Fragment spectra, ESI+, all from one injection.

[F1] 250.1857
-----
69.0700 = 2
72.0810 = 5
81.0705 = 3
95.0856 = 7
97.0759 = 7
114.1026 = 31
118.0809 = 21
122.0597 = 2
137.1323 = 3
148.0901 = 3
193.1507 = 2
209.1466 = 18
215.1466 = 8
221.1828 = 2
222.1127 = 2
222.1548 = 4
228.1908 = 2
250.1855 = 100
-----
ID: Mass differences fit C2H4 to 222.1548. By mass alone: 72.0810 C4H10N+. Retention time: 450 s.

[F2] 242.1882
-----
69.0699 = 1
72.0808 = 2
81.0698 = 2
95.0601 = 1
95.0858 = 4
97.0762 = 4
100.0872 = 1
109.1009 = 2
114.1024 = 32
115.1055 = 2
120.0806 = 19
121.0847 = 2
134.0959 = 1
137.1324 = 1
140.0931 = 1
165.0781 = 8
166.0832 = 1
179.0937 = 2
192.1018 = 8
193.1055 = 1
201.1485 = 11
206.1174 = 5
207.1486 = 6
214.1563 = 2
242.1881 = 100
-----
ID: Tentative composition C15H25NNa+. Another ion of the same compound would help confirm this. Retention time: 451 s.

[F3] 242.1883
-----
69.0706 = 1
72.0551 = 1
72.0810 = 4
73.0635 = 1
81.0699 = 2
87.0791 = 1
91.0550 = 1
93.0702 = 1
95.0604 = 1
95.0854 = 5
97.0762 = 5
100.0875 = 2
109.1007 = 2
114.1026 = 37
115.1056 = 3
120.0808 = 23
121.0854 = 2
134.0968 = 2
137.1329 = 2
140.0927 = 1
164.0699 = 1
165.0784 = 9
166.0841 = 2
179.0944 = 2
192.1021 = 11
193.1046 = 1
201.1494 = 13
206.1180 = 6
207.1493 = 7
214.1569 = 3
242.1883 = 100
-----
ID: Tentative composition C15H25NNa+. Another ion of the same compound would help confirm this. Retention time: 453 s.

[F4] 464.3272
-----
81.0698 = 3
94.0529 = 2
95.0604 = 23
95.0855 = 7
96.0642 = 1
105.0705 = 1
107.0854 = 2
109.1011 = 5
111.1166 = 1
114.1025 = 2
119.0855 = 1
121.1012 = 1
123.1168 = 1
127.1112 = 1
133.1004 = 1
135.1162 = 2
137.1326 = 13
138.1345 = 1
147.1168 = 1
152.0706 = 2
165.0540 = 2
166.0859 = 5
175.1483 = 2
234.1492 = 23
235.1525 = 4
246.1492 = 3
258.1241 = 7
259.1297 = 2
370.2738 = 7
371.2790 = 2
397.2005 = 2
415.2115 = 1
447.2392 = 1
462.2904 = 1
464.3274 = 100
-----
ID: Formula candidates: C29H42N3O2+ 0.20. By mass alone: 121.1012 C9H13+, 119.0855 C9H11+, 111.1166 C8H15+, 109.1011 C8H13+, 107.0854 C8H11+, 95.0855 C7H11+, 95.0604 C5H7N2+, 81.0698 C6H9+. Retention time: 453 s.

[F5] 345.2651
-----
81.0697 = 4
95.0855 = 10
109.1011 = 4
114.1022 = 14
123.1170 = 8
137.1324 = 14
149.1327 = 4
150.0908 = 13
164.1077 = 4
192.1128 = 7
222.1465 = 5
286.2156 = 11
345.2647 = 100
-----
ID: Fragment formulas: 286.2156 C19H28NO+, 150.0908 C9H12NO+, 114.1022 C5H12N3+. Tentative composition C20H33N4O+. Estimated probability 0.65. Retention time: 454 s.

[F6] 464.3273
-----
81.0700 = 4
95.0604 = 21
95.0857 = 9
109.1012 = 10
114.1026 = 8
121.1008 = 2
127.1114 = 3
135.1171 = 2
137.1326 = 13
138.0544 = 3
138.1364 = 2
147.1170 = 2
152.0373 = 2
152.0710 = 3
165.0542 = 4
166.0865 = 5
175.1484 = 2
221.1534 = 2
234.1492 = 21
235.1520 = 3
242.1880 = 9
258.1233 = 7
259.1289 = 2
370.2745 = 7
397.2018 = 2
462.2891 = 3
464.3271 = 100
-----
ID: Formula candidates: C29H42N3O2+ 0.24. By mass alone: 147.1170 C11H15+, 135.1171 C10H15+, 121.1008 C9H13+, 109.1012 C8H13+, 95.0857 C7H11+, 95.0604 C5H7N2+, 81.0700 C6H9+. Retention time: 455 s.

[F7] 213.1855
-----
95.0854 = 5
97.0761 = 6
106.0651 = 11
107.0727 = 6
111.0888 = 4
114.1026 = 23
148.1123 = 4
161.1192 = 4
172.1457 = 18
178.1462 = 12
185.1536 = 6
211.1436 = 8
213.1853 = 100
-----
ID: Assigned ions: 185.1536 C11H21O2+, 95.0854 C7H11+. Tentative composition C13H25O2+. Retention time: 456 s.

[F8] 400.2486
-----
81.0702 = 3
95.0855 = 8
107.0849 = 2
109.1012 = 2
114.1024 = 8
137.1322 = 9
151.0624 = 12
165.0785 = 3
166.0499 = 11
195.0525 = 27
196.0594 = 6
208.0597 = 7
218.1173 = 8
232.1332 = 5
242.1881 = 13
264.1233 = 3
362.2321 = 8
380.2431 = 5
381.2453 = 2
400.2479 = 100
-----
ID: Tentative composition C24H34NO4+. The call may need more than this one scan. Estimated probability 0.55. Retention time: 458 s.
Ranked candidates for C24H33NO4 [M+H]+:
CC=CC=CC1C=CC2CC(C)CCC2C1(C)C(=O)C1C(=O)NC(C(C)O)C1=O: 12%
CC=CC=CC1C=CC2CC(C)CCC2C1(C)C(O)=C1C(=O)C(CO)N(C)C1=O: 6%
something else: 82%

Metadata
Species: Dictyonella (sponge)
This injection: setting: Solomon Islands; extract: dichloromethane-methanol (1:1); material: frozen sponge tissue; method: C18 reversed phase, positive ESI, Bruker ImpactII Qq-TOF
Project: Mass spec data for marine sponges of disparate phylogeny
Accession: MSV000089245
